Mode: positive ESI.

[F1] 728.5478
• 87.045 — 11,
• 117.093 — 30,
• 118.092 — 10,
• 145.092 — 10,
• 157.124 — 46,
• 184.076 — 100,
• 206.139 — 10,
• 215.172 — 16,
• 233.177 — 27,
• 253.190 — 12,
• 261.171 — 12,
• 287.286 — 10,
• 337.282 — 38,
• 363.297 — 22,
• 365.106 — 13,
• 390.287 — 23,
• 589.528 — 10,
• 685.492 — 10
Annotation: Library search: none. No confident formula. Low-mass fragments fit 87.045 C4H7O2+. Observed at 10.0 min.

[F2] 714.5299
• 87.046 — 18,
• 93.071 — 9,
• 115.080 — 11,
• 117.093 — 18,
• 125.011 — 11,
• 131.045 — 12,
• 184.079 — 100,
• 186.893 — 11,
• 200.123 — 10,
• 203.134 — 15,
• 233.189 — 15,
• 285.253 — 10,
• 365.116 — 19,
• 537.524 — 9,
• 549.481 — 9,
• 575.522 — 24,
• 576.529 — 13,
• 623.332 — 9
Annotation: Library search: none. No confident formula. Low-mass fragments fit 93.071 C7H9+. Observed at 9.5 min.

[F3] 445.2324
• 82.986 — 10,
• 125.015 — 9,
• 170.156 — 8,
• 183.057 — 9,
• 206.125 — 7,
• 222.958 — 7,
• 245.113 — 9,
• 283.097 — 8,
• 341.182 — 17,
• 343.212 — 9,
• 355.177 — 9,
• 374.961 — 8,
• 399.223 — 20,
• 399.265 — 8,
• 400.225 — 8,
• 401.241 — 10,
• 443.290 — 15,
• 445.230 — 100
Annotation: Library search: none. No confident formula. Neutral losses: CO2 to 401.241, CH2O2 to 399.223. Observed at 10.4 min.

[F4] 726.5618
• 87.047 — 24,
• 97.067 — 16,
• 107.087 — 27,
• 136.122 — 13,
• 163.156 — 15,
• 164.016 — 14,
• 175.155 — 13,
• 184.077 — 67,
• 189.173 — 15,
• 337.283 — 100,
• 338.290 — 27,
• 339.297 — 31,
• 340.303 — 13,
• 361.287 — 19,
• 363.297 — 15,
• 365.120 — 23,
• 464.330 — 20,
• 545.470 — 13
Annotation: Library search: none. No confident formula. Low-mass fragments fit 163.156 C6H19N4O+, 107.087 C8H11+. Observed at 9.6 min.

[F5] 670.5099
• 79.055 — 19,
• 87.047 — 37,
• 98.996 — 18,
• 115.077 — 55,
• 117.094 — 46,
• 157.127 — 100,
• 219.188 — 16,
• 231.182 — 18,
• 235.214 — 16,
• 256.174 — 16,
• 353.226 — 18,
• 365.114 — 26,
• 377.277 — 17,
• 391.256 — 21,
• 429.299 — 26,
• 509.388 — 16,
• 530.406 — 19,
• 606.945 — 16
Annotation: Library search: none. No confident formula. Low-mass fragments fit 115.077 C6H11O2+, 79.055 C6H7+. Observed at 9.7 min.

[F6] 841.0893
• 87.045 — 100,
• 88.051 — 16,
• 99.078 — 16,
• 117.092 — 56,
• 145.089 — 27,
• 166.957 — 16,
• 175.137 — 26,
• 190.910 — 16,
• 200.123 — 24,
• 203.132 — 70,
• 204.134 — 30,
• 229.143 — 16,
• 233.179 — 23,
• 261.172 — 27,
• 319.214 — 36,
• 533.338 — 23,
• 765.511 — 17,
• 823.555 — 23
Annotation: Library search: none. No confident formula. Low-mass fragments fit 117.092 C6H13O2+, 87.045 C4H7O2+. Observed at 10.1 min.

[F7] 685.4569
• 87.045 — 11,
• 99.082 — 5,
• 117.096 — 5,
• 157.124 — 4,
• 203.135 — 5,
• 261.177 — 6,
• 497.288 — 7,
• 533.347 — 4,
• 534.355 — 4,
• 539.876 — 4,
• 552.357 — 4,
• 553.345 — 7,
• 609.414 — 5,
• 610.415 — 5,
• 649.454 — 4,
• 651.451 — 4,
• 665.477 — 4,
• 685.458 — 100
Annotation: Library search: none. No confident formula. Low-mass fragments fit 157.124 C9H17O2+, 87.045 C4H7O2+. Observed at 10.9 min.

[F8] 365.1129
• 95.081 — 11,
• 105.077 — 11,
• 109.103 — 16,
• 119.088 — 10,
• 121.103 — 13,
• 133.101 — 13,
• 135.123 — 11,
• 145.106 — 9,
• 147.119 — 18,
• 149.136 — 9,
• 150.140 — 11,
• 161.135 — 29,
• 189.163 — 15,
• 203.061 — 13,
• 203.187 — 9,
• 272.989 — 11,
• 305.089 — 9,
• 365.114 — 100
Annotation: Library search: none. No confident formula. Neutral losses: C2H4O2 to 305.089, C6H10O5 to 203.061. Low-mass fragments fit 121.103 C9H13+. Observed at 9.8 min.

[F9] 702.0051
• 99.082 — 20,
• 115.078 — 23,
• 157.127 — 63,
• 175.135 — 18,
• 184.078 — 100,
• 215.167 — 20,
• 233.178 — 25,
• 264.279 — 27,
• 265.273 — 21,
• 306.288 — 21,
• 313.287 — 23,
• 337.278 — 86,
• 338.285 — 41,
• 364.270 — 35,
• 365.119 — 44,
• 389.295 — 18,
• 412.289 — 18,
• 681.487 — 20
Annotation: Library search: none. No confident formula. Observed at 9.8 min.

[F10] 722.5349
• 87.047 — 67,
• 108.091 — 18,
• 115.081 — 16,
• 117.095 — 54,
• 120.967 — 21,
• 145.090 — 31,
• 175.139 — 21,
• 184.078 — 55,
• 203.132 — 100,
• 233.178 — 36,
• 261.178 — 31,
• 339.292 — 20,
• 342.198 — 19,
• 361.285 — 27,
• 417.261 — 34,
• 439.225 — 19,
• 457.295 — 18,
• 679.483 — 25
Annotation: Ion formula probably C38H77NO9P+. Observed at 9.5 min.
Assigned peaks: 679.483 C36H72O9P+ loss of C2H5N; 457.295 C21H46O8P+; 417.261 C18H42O8P+; 184.078 C12H10NO+; 120.967 C2H2O4P+

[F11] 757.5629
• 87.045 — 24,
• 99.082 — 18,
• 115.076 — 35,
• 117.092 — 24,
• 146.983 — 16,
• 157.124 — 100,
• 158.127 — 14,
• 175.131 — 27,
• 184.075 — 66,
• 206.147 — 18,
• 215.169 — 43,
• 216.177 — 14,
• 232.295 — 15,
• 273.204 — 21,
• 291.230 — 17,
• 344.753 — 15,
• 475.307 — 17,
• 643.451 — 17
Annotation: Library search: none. No confident formula. Low-mass fragments fit 157.124 C9H17O2+, 99.082 C6H11O+, 87.045 C4H7O2+. Observed at 10.1 min.

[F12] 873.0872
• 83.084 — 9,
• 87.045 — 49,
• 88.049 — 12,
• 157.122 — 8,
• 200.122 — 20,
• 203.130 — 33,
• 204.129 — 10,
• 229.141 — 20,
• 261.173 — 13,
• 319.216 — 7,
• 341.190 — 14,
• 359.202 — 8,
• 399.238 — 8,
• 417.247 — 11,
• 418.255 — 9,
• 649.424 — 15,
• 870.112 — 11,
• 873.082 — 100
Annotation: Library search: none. No confident formula. Low-mass fragments fit 87.045 C4H7O2+, 83.084 C6H11+. Observed at 10.2 min.

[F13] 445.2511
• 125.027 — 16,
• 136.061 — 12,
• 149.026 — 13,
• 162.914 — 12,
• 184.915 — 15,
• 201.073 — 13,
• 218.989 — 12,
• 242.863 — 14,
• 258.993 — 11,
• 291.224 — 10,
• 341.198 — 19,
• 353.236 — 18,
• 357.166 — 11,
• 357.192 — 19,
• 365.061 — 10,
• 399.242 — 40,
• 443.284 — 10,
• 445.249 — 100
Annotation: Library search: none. Ranked ion formulas (unconfirmed): C25H37N2O3S+ (score 0.26, explains 63%). Neutral losses: CH2O2 to 399.242. Observed at 9.8 min.

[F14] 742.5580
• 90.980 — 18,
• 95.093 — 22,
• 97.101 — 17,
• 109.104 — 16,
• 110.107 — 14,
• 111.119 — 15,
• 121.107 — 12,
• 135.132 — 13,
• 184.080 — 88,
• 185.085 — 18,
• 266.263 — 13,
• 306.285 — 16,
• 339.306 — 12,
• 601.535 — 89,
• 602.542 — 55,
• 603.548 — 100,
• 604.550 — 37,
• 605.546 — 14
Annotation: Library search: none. No confident formula. Neutral losses: C2H8NO4P to 601.535. Low-mass fragments fit 97.101 C7H13+. Observed at 9.5 min.

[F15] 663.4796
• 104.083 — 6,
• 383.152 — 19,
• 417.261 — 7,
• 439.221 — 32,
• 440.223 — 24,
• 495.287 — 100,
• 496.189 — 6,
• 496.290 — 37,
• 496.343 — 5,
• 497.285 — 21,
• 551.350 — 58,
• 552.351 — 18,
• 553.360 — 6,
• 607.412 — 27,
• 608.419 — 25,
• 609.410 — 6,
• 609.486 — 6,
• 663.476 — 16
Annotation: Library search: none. No confident formula. Neutral losses: C4H8 to 607.412. Low-mass fragments fit 104.083 C3H10N3O+. Observed at 11.0 min.

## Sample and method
Organism or sample type: Homo sapiens
MS platform: maXis
Study design: Human breast milk was extracted with different solvents (methanol and ethanol at 50% and 80%) to compare extraction efficiency. Samples were analysed by C18 reversed-phase UHPLC-MS/MS in positive mode.
Method: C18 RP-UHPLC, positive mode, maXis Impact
Material: breast milk
Extract: 50% ethanol
Project: Breast Milk metabolomics - Solvent Screen - take 2
Keywords: human samples, breast milk
